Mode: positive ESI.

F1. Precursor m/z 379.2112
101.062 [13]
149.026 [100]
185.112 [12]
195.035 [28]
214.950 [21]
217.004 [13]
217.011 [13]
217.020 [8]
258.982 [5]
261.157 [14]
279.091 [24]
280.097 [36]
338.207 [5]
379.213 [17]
Best ion formula, uncertain: C21H31O6+. A better scan would help confirm this. Retention 198 s.

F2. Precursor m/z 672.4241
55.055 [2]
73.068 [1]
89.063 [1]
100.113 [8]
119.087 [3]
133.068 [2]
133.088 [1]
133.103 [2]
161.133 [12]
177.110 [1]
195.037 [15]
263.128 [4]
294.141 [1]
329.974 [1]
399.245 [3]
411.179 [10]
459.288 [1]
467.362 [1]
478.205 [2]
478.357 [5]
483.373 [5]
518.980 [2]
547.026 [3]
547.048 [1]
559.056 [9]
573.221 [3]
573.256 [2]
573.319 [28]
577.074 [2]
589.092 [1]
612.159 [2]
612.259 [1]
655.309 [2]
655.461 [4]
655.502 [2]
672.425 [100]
Fragments with one fitting formula: 161.133 C12H17+, 133.103 C10H13+, 100.113 C6H14N+, 55.055 C4H7+. No formula scored well. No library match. Retention 194 s.

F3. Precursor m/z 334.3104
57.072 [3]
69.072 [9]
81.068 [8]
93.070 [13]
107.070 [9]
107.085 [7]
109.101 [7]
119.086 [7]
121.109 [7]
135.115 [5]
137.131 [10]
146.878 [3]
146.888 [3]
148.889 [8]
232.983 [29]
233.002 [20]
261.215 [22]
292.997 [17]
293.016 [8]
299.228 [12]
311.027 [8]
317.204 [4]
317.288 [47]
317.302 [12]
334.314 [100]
Best ion formula, uncertain: C22H40NO+. Retention 202 s.

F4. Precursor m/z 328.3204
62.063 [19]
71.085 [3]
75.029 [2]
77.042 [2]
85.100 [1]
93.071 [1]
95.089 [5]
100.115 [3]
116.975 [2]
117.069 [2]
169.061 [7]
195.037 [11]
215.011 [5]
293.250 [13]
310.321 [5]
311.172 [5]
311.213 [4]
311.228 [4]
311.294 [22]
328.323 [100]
Ion formula C20H42NO2+; adduct and structure open. Retention 202 s.

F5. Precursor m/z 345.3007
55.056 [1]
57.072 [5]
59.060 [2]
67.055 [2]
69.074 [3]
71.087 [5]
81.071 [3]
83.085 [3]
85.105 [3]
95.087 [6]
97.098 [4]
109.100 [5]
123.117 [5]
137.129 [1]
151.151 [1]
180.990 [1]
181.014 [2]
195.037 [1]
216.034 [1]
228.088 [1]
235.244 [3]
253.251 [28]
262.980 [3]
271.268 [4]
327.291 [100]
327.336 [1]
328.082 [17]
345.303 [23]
Tentatively the lipid MG 17:0 (C20H40O4, [M+H]+). A better scan would help confirm this. Confidence 0.55. Retention 194 s.
Peaks:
345.303: precursor
327.291: C20H39O3+ loss of H2O
123.117: C9H15+
71.087: C5H11+

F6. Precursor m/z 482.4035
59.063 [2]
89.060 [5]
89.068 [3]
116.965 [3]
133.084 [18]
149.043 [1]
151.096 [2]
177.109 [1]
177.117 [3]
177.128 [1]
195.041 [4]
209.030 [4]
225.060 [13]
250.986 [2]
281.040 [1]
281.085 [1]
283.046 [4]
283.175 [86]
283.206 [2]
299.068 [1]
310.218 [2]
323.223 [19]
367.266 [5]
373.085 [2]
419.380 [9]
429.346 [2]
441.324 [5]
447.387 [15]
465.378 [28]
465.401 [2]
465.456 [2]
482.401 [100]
Mass differences fit NH3 to 465.378. Fragments with one fitting formula: 89.060 C4H9O2+. No formula scored well. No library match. Retention 196 s.

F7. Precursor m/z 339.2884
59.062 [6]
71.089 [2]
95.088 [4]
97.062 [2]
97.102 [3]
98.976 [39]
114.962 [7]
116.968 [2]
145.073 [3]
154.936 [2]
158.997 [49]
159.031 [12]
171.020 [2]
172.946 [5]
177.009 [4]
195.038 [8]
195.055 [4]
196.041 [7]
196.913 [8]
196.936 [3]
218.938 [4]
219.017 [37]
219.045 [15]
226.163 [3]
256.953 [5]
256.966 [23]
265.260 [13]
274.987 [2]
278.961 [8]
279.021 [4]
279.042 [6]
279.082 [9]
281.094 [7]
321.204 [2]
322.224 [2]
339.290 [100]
Best ion formula, uncertain: C21H39O3+. A better scan would help confirm this. Some main peaks are unassigned, so the spectrum may be mixed. Retention 193 s.

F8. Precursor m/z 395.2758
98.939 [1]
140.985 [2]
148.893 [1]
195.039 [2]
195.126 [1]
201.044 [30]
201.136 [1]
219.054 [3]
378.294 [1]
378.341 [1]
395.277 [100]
Ion formula C21H40NaO5+; adduct and structure open. Another ion of the same compound would help confirm this. Retention 198 s.

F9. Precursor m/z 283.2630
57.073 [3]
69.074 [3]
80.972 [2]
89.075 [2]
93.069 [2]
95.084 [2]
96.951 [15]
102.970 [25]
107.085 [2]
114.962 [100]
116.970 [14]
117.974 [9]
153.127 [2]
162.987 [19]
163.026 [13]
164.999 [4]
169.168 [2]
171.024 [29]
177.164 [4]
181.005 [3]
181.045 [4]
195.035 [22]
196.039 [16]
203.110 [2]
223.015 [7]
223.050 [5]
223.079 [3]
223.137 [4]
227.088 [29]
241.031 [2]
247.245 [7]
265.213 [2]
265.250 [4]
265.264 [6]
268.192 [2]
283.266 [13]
Best ion formula, uncertain: C18H35O2+. Some main peaks are unassigned, so the spectrum may be mixed. Retention 192 s.

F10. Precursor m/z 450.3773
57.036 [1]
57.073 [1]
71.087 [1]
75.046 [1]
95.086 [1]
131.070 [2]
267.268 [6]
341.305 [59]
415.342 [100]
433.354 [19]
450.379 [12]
[M+NH4]+ of C24H48O6; a weak lead is 3-(2,3-Dihydroxypropoxy)-2-hydroxypropyl stearate, CCCCCCCCCCCCCCCCCC(=O)OCC(O)COCC(O)CO or something close to it. Likely class: Glycerolipids. Confidence 0.65. Retention 203 s.
Peaks:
450.379: precursor
433.354: C24H49O6+ loss of NH3
415.342: C24H47O5+ loss of H2O + NH3
341.305: C21H41O3+
Candidates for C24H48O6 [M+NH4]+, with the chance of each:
0.65 3-(2,3-Dihydroxypropoxy)-2-hydroxypropyl stearate, CCCCCCCCCCCCCCCCCC(=O)OCC(O)COCC(O)CO
0.09 CC(C)CCCCCCCCCCCCCCC(=O)OCC(O)COCC(O)CO
0.04 CCCCCCCCCCCCCCCCCC(=O)OC(CO)COCC(O)CO
0.04 [2-(2,3-dihydroxypropoxy)-3-hydroxypropyl] octadecanoate, CCCCCCCCCCCCCCCCCC(=O)OCC(CO)OCC(O)CO
0.18 something else

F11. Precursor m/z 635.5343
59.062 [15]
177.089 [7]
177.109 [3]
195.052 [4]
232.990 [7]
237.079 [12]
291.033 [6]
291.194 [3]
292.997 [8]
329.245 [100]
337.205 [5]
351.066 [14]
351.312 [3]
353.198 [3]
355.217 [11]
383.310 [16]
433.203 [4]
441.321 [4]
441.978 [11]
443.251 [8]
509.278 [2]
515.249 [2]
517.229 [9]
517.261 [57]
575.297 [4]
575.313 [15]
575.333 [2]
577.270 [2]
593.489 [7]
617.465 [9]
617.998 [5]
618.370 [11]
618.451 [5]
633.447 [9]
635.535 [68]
Best ion formula, uncertain: C38H71N2O5+. Another ion of the same compound would help confirm this. Retention 196 s.

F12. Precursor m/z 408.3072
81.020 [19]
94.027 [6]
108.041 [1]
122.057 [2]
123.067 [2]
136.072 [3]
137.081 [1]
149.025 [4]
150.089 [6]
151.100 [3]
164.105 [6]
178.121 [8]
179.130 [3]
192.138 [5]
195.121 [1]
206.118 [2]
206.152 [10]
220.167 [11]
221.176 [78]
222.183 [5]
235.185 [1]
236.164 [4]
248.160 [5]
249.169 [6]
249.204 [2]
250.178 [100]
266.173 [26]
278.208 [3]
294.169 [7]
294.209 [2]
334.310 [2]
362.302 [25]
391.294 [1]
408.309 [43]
Best ion formula, uncertain: C24H42NO4+. A better scan would help confirm this. Retention 200 s.

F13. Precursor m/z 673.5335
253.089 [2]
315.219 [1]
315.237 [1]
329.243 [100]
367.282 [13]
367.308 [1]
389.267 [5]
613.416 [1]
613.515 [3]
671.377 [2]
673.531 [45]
Candidate ion formulas, none certain: C37H73N2O8+, score 0.16. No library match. Retention 199 s.

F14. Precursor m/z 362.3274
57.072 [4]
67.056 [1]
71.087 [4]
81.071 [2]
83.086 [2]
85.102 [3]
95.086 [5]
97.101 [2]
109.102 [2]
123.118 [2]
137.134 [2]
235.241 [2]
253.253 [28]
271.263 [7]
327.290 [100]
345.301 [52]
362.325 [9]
Probably MG 17:0, C20H40O4, as [M+NH4]+. Confidence 0.83. Retention 195 s.
Peaks:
362.325: precursor
345.301: C20H41O4+ loss of NH3
327.290: C20H39O3+ loss of H2O + NH3
271.263: C17H35O2+ loss of C3H9NO2
253.253: C17H33O+
95.086: C7H11+

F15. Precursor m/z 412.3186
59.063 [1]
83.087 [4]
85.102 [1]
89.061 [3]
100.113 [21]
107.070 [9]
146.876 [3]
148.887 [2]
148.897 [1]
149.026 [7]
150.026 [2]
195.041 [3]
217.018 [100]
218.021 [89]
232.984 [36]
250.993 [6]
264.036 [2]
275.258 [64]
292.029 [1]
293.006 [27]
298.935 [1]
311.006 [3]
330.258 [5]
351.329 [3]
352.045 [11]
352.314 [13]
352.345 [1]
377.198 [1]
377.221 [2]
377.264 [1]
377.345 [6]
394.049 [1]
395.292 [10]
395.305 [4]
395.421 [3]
Fragments with one fitting formula: 107.070 C4H11O3+, 100.113 C6H14N+. No formula scored well. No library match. Retention 193 s.

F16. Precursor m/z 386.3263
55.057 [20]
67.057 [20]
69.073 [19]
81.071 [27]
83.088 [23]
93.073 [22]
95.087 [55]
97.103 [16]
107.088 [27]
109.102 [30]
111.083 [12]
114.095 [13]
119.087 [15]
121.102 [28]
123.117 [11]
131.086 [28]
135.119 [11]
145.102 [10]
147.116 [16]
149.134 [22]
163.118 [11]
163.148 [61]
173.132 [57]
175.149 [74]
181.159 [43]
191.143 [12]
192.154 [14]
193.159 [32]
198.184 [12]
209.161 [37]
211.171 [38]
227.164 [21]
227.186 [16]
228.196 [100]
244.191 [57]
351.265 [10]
Candidate ion formulas, none certain: C22H44NO4+, score 0.78. Under C22H44NO4+: fragments: 244.191 C13H26NO3+, 228.196 C13H26NO2+, 227.164 C13H23O3+, 211.171 C13H23O2+, 193.159 C13H21O+, 191.143 C13H19O+, 181.159 C12H21O+, 175.149 C13H19+, 173.132 C13H17+, 163.148 C12H19+, 147.116 C11H15+, 145.102 C11H13+, 131.086 C10H11+, 123.117 C9H15+, 121.102 C9H13+, 119.087 C9H11+, 109.102 C8H13+, 97.103 C7H13+, 81.071 C6H9+. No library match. Retention 202 s.

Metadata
Source: Homo sapiens
This injection: material: fasted plasma; method: positive mode QTOF; clinical group: bipolar disorder (type I)
Project: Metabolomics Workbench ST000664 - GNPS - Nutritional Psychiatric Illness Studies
